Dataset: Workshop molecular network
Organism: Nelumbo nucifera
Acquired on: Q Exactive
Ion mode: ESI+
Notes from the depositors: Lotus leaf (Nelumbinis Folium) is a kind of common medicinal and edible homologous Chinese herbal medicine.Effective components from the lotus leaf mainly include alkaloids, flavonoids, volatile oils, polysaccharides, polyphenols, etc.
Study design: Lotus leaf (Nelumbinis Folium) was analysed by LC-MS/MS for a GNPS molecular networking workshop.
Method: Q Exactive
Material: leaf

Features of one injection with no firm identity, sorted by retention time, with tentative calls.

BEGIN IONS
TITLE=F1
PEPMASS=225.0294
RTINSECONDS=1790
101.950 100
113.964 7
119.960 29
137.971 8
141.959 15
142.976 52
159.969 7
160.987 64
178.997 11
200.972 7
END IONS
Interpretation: Reads as inorganic or metal-containing ion. (p = 0.80)

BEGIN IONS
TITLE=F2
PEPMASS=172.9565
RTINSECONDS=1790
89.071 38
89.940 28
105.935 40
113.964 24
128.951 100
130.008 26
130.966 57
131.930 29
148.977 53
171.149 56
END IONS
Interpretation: Reads as inorganic or metal-containing ion. (p = 0.80)

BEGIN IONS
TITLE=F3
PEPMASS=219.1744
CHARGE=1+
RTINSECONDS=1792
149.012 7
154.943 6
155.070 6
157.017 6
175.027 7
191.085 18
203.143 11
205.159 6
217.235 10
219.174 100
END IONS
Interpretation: Not annotated.

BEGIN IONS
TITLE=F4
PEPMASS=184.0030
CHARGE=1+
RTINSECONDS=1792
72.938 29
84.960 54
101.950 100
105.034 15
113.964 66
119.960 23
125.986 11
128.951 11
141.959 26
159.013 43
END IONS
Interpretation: Reads as inorganic or metal-containing ion. (p = 0.80)

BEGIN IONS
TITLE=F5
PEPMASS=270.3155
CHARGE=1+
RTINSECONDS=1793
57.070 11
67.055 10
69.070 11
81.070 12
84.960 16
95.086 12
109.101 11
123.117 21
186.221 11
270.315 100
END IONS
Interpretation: Best ion formula, uncertain: C18H40N+.

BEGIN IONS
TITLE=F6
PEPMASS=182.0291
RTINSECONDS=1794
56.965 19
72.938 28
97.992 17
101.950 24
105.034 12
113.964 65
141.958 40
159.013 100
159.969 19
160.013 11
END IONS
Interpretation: Reads as inorganic or metal-containing ion. (p = 0.80)

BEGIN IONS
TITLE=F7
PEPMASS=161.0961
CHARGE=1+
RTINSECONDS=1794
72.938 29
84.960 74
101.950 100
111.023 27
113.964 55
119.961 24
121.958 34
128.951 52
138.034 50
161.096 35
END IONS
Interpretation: Best ion formula, uncertain: C11H13O+. This spectrum alone may not be enough to confirm it. Much of the strong signal is not assigned to this ion.

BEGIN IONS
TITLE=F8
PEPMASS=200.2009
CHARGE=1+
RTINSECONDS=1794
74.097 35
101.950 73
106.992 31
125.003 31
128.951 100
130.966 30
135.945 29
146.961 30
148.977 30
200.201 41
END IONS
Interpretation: C12H26NO+; most likely C12H25NO as [M+H]+. No structure assigned. Much of the strong signal is not assigned to this ion.

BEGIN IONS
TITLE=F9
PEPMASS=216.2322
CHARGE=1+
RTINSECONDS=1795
83.086 13 C6H11+
99.081 78 C6H11O+
100.084 14
101.950 8
111.044 9
116.144 27 C7H18N+
155.070 13
173.081 10
214.216 40
216.232 100 precursor
END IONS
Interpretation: C13H30NO+; most likely C13H29NO as [M+H]+. No structure assigned. (p = 0.83)

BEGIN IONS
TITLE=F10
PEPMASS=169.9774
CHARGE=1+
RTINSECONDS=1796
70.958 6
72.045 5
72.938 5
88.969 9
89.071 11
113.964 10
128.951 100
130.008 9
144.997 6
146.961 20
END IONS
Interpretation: Reads as inorganic or metal-containing ion. (p = 0.80)

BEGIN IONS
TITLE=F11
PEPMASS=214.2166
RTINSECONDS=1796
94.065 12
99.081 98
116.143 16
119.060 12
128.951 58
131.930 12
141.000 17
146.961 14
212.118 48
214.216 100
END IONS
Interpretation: Best ion formula, uncertain: C13H28NO+.

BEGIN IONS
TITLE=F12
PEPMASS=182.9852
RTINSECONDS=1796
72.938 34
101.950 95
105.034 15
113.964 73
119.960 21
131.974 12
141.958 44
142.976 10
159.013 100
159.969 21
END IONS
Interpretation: Reads as inorganic or metal-containing ion. (p = 0.80)

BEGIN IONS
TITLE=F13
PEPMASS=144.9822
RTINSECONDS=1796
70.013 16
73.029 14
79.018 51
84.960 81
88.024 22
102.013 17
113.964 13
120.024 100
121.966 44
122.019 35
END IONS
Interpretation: Losses from the precursor: C2H4O2 to 84.960.

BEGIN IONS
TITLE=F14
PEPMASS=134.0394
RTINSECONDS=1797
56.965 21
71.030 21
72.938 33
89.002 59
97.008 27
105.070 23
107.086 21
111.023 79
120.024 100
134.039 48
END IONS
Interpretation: No confident match or formula.

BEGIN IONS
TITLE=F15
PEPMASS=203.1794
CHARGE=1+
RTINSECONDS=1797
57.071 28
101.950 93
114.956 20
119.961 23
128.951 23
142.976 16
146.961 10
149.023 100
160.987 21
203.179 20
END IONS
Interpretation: Best ion formula, uncertain: C15H23+. Much of the strong signal is not assigned to this ion.

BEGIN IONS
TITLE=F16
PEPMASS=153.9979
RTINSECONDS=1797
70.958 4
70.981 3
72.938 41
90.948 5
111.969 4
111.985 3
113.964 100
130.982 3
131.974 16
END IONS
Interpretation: Reads as inorganic or metal-containing ion. (p = 0.80)

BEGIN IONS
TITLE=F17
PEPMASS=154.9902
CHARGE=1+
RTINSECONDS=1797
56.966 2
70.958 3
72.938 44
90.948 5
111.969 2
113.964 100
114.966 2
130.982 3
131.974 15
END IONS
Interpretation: Reads as inorganic or metal-containing ion. (p = 0.80)

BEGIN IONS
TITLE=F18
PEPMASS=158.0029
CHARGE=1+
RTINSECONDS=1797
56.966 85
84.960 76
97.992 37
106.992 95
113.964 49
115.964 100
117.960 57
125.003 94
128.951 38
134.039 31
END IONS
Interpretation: Reads as inorganic or metal-containing ion. (p = 0.80)

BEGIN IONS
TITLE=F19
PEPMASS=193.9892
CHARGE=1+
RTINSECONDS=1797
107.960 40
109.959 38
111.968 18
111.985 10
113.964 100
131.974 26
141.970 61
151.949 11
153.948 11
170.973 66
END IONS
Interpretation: Reads as inorganic or metal-containing ion. (p = 0.80)

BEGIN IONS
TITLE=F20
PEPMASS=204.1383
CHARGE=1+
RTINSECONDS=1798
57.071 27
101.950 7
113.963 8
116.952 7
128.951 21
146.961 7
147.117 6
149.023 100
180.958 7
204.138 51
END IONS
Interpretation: Best ion formula, uncertain: C13H18NO+. This spectrum alone may not be enough to confirm it. Much of the strong signal is not assigned to this ion.

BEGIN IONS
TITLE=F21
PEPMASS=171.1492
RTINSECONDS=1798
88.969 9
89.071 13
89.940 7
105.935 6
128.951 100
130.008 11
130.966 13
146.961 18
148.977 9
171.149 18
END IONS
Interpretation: Best ion formula, uncertain: C9H19N2O+. This spectrum alone may not be enough to confirm it. Much of the strong signal is not assigned to this ion.

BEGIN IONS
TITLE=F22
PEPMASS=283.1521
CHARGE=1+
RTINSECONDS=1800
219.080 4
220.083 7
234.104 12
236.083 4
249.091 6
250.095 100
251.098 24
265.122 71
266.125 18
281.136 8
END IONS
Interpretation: Reads as calcium adduct ion (CaC13H27N2S+). (p = 0.63)

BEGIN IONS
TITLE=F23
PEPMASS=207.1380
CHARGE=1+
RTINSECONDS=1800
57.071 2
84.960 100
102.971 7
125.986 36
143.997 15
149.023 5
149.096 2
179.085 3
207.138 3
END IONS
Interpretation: Best ion formula, uncertain: C13H19O2+. This spectrum alone may not be enough to confirm it. Much of the strong signal is not assigned to this ion.

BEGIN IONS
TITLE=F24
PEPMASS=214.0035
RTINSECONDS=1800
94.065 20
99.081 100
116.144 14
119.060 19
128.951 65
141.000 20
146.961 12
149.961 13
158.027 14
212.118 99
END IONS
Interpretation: No annotation.

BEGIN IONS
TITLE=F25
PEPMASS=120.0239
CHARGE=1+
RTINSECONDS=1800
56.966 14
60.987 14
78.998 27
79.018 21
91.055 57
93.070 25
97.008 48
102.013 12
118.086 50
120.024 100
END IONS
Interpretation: Losses from the precursor: H2O to 102.013.

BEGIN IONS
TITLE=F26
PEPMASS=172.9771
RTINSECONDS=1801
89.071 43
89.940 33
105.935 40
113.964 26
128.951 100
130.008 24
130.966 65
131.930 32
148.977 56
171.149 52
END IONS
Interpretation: Reads as inorganic or metal-containing ion. (p = 0.80)

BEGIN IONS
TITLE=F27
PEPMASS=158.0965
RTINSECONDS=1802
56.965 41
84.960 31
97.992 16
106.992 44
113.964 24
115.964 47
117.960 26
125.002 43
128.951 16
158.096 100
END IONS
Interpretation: Unassigned.

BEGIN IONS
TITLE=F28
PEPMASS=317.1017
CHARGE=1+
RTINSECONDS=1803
84.960 14
102.092 30
123.117 13
163.038 12 C9H7O3+
167.034 73 C8H7O4+
177.055 100 C10H9O3+
178.057 15
193.049 14 C10H9O4+
237.908 18
317.101 33 precursor
END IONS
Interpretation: Tentatively Persicogenin, COc1cc(O)c2c(c1)OC(c1ccc(OC)c(O)c1)CC2=O or a related isomer (C17H16O6, [M+H]+). (p = 0.70).
Ranked candidates for C17H16O6 [M+H]+: Persicogenin, COc1cc(O)c2c(c1)OC(c1ccc(OC)c(O)c1)CC2=O 0.39; Eriodictyol 7,3'-dimethyl ether, COc1cc(O)c2c(c1)OC(c1ccc(O)c(OC)c1)CC2=O 0.03; other 0.58

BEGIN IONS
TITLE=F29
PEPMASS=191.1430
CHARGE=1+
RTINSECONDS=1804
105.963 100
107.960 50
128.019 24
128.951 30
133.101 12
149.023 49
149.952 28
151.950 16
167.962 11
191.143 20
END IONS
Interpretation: Best ion formula, uncertain: C13H19O+. Much of the strong signal is not assigned to this ion.

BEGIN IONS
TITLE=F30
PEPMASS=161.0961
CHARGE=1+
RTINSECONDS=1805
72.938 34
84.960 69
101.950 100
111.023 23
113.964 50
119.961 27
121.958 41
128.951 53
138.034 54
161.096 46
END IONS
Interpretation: Best ion formula, uncertain: C11H13O+. This spectrum alone may not be enough to confirm it. Much of the strong signal is not assigned to this ion.

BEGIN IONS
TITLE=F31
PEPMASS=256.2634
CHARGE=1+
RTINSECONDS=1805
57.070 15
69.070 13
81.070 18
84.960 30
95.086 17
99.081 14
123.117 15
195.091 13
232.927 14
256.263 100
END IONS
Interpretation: Ion formula C16H34NO+; adduct and structure open.

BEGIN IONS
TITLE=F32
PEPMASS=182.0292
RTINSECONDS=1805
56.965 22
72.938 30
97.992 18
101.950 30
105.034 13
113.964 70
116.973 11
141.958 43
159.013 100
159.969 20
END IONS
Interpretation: Reads as inorganic or metal-containing ion. (p = 0.80)

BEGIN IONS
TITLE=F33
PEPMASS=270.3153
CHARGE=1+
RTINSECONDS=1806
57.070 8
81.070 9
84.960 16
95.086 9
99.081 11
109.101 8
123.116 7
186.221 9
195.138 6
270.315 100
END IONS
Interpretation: Best ion formula, uncertain: C18H40N+.

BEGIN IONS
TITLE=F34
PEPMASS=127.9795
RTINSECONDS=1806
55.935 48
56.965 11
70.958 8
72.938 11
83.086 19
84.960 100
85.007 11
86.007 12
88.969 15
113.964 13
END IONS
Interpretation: Reads as inorganic or metal-containing ion. (p = 0.80)
